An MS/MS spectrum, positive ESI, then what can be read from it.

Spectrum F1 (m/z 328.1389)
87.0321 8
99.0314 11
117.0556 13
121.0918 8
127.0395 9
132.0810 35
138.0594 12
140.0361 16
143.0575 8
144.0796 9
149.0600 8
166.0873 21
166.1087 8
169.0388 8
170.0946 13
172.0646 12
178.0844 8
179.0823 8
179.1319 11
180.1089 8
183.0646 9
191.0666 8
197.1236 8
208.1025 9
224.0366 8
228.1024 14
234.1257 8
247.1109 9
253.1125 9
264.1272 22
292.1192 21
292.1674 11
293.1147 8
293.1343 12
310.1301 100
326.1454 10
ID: Small ions: 132.0810 C9H10N+, 127.0395 C6H7O3+. Formula: undetermined. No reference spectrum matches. Observed at 0.6 min.

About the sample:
Species: Homo sapiens
Mass spectrometer: maXis
Clinical group: healthy
Material: feces
Method: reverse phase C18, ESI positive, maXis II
Extract: methanol-water (1:1)
Title: twin study
Accession: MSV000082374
